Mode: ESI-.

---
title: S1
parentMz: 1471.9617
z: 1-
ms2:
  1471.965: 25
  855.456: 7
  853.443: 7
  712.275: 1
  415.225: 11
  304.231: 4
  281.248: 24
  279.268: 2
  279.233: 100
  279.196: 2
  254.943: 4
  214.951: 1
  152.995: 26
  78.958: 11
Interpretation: Best ion formula, uncertain: C81H142NaO17P2-. This ion alone may not settle the call. Confidence 0.70. tR 513 s. Collision energy 30.
Peak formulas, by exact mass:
254.943 C3H6NaO8P2-
279.233 C18H31O2-
1471.965 C81H142NaO17P2- precursor

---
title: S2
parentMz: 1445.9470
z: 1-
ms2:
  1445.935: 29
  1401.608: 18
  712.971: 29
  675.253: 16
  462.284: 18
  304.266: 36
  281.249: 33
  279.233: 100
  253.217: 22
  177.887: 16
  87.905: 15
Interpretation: Likely formula C79H142O17P2 ([M+Na-2H]-, ion C79H140NaO17P2-). Likely class: Glycerophospholipids. This ion alone may not settle the call. Confidence 0.77. tR 510 s. Collision energy 30.
Peak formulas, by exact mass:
253.217 C16H29O2-
279.233 C18H31O2-
1445.935 C79H140NaO17P2- precursor

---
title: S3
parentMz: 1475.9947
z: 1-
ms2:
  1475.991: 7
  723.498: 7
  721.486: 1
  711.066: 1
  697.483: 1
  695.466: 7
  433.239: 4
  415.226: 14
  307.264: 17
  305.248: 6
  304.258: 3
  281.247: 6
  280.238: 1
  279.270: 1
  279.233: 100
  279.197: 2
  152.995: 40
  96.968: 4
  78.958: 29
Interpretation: Best ion formula, uncertain: C83H145O17P2-. This scan alone may not settle the call. Confidence 0.78. tR 513 s. Collision energy 30.
Peak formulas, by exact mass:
152.995 C3H6O5P-
279.233 C18H31O2-
305.248 C20H33O2-
307.264 C20H35O2-
433.239 C28H33O4-
1475.991 C83H145O17P2- precursor

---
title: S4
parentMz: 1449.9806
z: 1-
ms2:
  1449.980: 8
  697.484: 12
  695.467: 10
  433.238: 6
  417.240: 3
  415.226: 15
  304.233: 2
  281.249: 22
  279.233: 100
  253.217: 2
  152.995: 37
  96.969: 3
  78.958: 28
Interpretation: Best ion formula, uncertain: C81H143O17P2-. This scan alone may not settle the call. Confidence 0.70. tR 512 s. Collision energy 30.
Peak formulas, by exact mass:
152.995 C3H6O5P-
279.233 C18H31O2-
415.226 C21H36O6P-
1449.980 C81H143O17P2- precursor

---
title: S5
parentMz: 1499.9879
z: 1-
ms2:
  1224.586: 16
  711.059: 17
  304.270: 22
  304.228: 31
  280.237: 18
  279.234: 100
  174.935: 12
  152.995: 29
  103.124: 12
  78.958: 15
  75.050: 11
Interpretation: Best ion formula, uncertain: C85H145O17P2-. This scan alone may not settle the call. tR 511 s. Collision energy 30.

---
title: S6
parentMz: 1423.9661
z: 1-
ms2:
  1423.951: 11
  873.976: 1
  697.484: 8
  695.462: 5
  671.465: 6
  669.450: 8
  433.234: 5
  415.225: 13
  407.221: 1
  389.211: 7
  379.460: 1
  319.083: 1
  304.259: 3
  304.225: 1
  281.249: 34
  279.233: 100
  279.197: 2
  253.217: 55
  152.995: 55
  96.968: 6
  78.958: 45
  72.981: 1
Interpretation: Likely formula C79H142O17P2 ([M-H]-, ion C79H141O17P2-). Likely class: Glycerophospholipids. Confidence 0.82. tR 509 s. Collision energy 30.
Peak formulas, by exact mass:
253.217 C16H29O2-
279.233 C18H31O2-
415.225 C21H36O6P-
1423.951 C79H141O17P2- precursor

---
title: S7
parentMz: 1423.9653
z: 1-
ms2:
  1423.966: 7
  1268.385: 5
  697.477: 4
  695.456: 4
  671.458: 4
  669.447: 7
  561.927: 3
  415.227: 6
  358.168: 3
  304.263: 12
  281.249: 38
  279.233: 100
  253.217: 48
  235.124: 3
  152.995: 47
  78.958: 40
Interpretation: Likely formula C79H142O17P2 ([M-H]-, ion C79H141O17P2-). Likely class: Glycerophospholipids. Confidence 0.82. tR 511 s. Collision energy 30.
Peak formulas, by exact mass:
253.217 C16H29O2-
279.233 C18H31O2-
1423.966 C79H141O17P2- precursor

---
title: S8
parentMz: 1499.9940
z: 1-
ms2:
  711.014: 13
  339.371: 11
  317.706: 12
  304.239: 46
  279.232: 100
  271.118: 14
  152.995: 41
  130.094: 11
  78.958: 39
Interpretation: Best ion formula, uncertain: C85H145O17P2-. This scan alone may not settle the call. Confidence 0.73. tR 509 s. Collision energy 30.
Peak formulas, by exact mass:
152.995 C3H6O5P-
271.118 C13H19O6-
279.232 C18H31O2-
304.239 C20H32O2-•

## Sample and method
Source: Homo sapiens
Mass spectrometer: Thermo Q Exactive HF hybrid Orbitrap
Treatment: fatty acid supplementation
Method: reversed phase C18, negative mode
Material: iPSC-derived cardiomyocytes
Genotype: HADHA mutant
Mass range: highmz
Time: 6 days
Study: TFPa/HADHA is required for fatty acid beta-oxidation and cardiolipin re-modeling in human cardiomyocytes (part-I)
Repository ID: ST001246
